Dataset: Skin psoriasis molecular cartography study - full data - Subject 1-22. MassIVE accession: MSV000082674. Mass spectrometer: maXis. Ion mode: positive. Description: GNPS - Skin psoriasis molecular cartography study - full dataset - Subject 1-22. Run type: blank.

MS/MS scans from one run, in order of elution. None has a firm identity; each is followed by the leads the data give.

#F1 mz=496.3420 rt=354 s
104.109=14
137.130=10
184.072=69 [C9H12O4+•]
185.079=13 [C9H13O4+]
195.006=10 [C5H8O6P+]
209.101=10
246.085=14
364.256=11
472.212=9
496.340=100 [precursor]
Tentative composition C24H51NO7P+. (p = 0.86)

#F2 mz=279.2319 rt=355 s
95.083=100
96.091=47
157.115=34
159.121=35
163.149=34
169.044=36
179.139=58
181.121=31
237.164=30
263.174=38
By mass alone: 163.149 C12H19+. Formula: undetermined. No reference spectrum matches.

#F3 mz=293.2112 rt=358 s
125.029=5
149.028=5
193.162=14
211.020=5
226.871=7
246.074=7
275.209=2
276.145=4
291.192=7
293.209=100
Tentative composition C18H29O3+. This scan alone may not settle the call.

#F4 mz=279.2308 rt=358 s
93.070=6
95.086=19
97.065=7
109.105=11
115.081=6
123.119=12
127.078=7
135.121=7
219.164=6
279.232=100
The ion is C18H31O2+.

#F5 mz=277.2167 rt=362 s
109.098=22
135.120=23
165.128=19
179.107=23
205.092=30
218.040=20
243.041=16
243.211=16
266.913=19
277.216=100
Tentative composition C18H29O2+. This scan alone may not settle the call.

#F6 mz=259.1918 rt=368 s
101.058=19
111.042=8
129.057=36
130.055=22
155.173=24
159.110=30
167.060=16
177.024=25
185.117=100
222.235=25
Tentatively dibutyladipate, CCCCOC(=O)CCCCC(=O)OCCCC (C14H26O4, [M+H]+). Some main peaks are unassigned, so the spectrum may be mixed.

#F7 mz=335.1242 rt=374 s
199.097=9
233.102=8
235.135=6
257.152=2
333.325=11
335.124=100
The ion is C19H20NaO4+. Another ion of the same compound would help confirm this.

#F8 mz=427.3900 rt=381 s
152.116=7
175.147=6 [C13H19+]
215.177=11
253.037=7
256.122=6
268.121=11
308.193=5
324.326=100 [C21H42NO+ loss of C4H9NO2]
325.334=13
427.388=8 [precursor]
Tentatively carboxymethyl-dimethyl-[3-(octadecanoylamino)propyl]azanium, CCCCCCCCCCCCCCCCCC(=O)NCCC[N+](C)(C)CC(=O)[O-] or a related isomer (C25H50N2O3, [M+H]+). This scan alone may not settle the call. (p = 0.55).
Possible structures for C25H50N2O3 [M+H]+ (probability): carboxymethyl-dimethyl-[3-(octadecanoylamino)propyl]azanium, CCCCCCCCCCCCCCCCCC(=O)NCCC[N+](C)(C)CC(=O)[O-] (0.55) | CC(C)CCCCCCCCCCCCCCC(=O)NCCC[N+](C)(C)CC(=O)[O-] (0.04) | none of these (0.41)

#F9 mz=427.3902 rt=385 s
324.325=100 [C21H42NO+ loss of C4H9NO2]
325.326=17
326.336=2
427.388=23 [precursor]
Tentatively carboxymethyl-dimethyl-[3-(octadecanoylamino)propyl]azanium, CCCCCCCCCCCCCCCCCC(=O)NCCC[N+](C)(C)CC(=O)[O-] or a related isomer (C25H50N2O3, [M+H]+). This scan alone may not settle the call. (p = 0.55).
Possible structures for C25H50N2O3 [M+H]+ (probability): carboxymethyl-dimethyl-[3-(octadecanoylamino)propyl]azanium, CCCCCCCCCCCCCCCCCC(=O)NCCC[N+](C)(C)CC(=O)[O-] (0.55) | CC(C)CCCCCCCCCCCCCCC(=O)NCCC[N+](C)(C)CC(=O)[O-] (0.04) | none of these (0.41)

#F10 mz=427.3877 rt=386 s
137.092=3
255.151=4
324.323=100 [C21H42NO+ loss of C4H9NO2]
325.328=33
347.317=2
385.179=2
427.389=34 [precursor]
Tentatively carboxymethyl-dimethyl-[3-(octadecanoylamino)propyl]azanium, CCCCCCCCCCCCCCCCCC(=O)NCCC[N+](C)(C)CC(=O)[O-] or a related isomer (C25H50N2O3, [M+H]+). (p = 0.60).
Possible structures for C25H50N2O3 [M+H]+ (probability): carboxymethyl-dimethyl-[3-(octadecanoylamino)propyl]azanium, CCCCCCCCCCCCCCCCCC(=O)NCCC[N+](C)(C)CC(=O)[O-] (0.60) | CC(C)CCCCCCCCCCCCCCC(=O)NCCC[N+](C)(C)CC(=O)[O-] (0.04) | none of these (0.36)

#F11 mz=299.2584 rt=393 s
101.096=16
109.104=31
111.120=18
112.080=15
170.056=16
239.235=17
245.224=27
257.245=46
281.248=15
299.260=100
Ion C18H35O3+, likely [M+H]+ of C18H34O3; structure open.

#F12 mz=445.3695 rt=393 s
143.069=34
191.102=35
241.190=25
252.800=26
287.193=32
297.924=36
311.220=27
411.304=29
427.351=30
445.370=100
Tentative composition C29H49O3+. This scan alone may not settle the call. Some main peaks are unassigned, so the spectrum may be mixed.

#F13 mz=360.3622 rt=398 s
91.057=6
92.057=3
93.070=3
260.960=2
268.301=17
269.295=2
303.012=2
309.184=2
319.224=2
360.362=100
Likely Cetalkonium, CCCCCCCCCCCCCCCC[N+](C)(C)Cc1ccccc1 or a close isomer (C25H46N, [M]+).

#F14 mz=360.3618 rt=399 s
91.058=4
109.101=2 [C8H13+]
125.019=2
231.217=2
268.298=17 [C18H38N+ loss of C7H8]
304.933=2
324.013=3
327.271=2
338.140=2
360.362=100 [precursor]
Likely Cetalkonium, CCCCCCCCCCCCCCCC[N+](C)(C)Cc1ccccc1 or a close isomer (C25H46N, [M]+). (p = 0.88).
Possible structures (probability): Cetalkonium, CCCCCCCCCCCCCCCC[N+](C)(C)Cc1ccccc1 as [M]+ (0.39) | N-benzyl-N-methylheptadecan-1-amine, CCCCCCCCCCCCCCCCCN(C)Cc1ccccc1 as [M+H]+ (0.03) | none of these (0.58)

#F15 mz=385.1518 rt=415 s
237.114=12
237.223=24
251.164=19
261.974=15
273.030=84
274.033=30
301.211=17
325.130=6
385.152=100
Tentatively 2-Ethylhexyl diphenyl phosphate, CCCCC(CC)COP(=O)(Oc1ccccc1)Oc1ccccc1 (C20H27O4P, [M+Na]+).

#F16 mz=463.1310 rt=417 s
147.056=18
207.030=35
223.065=58 [C14H8FN2+]
224.070=30
225.051=34
297.084=53
299.059=100
355.062=33
371.101=35
461.345=17
Tentative composition C23H22F3N2O3S+. This scan alone may not settle the call. (p = 0.81)

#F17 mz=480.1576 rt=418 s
223.066=100 [C14H8FN2+]
225.042=43
270.977=21
297.081=44
299.058=98
300.057=18
356.073=22
371.099=52
372.096=20
388.265=19
Tentative composition C23H25F3N3O3S+. Another ion of the same compound would help confirm this. (p = 0.65)

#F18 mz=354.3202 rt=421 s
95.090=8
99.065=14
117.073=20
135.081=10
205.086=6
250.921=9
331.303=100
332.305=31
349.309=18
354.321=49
By mass alone: 135.081 C9H11O+. Formula: undetermined. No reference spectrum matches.

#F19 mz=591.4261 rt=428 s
118.082=4
175.105=6
219.172=3
281.221=3
411.362=100 [C29H47O+ loss of C6H12O6]
412.365=30
413.376=6 [C29H49O+ loss of C6H10O6]
414.383=3
429.363=7
589.368=3
Ion C35H59O7+, likely [M+H]+ of C35H58O7; structure open. This scan alone may not settle the call. (p = 0.75).
Possible structures for C35H58O7 [M+H]+ (probability): CCC(CCC(C)C1CCC2C3C(=O)C=C4CC(OC5OC(CO)C(O)C(O)C5O)CCC4(C)C3CCC12C)C(C)C (0.33) | none of these (0.67)

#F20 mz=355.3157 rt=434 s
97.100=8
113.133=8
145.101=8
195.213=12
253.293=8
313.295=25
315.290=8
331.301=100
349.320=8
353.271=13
By mass alone: 145.101 C11H13+, 113.133 C8H17+, 97.100 C7H13+. Formula: undetermined. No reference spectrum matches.

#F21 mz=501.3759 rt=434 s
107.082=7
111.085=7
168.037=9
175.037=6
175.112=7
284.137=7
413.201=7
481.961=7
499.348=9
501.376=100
Tentative composition C26H54NaO7+. Another ion of the same compound would help confirm this.

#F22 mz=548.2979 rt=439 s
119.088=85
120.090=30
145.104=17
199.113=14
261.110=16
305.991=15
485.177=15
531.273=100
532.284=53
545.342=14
Mass differences fit NH3 to 531.273. Tentative formulas, best first: C25H46N3O8S+, score 0.13. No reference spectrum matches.

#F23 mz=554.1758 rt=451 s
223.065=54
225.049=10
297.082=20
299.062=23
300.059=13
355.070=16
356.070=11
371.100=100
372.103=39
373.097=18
Reads as siloxane background ion. (p = 0.95)

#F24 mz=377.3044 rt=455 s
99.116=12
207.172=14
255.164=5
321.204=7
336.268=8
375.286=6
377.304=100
Tentative composition C22H42NaO3+. Another ion of the same compound would help confirm this.

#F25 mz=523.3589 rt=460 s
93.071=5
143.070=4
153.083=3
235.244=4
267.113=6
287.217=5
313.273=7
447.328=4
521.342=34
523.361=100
Tentative composition C28H52NaO7+. This scan alone may not settle the call.

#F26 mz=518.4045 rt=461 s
123.086=21
153.088=17
189.115=34 [C12H15NO+•]
227.127=91 [C12H19O4+]
239.130=25
245.139=69 [C12H21O5+]
313.272=46 [C19H37O3+]
483.371=100 [C28H51O6+ loss of H2O + NH3]
484.372=55
485.241=15
Tentative composition C28H56NO7+. (p = 0.58)

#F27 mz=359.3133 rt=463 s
111.116=14 [C8H15+]
124.117=9
173.130=8
267.268=86 [C18H35O+ loss of C3H8O3]
285.254=9
285.287=9
334.301=13
341.306=100 [C21H41O3+ loss of H2O]
342.309=26
357.329=11
Tentatively the lipid MG 18:0 (C21H42O4, [M+H]+). This scan alone may not settle the call. (p = 0.56)

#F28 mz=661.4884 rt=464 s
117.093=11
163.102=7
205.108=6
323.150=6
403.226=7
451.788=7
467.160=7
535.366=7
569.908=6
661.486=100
Tentative composition C34H70NaO10+. Another ion of the same compound would help confirm this.

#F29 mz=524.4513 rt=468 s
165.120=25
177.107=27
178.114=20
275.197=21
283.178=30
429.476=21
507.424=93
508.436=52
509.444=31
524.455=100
The ion is C28H62NO7+. This scan alone may not settle the call.

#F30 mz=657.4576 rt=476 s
116.086=16
213.112=26 [C11H17O4+]
227.128=41 [C12H19O4+]
233.181=17
383.205=43 [C20H31O7+]
401.219=100 [C20H33O8+]
469.350=16 [C27H49O6+ loss of C9H16O4]
483.362=45
639.444=33 [C36H63O9+ loss of H2O]
640.440=15
Tentative composition C36H65O10+.
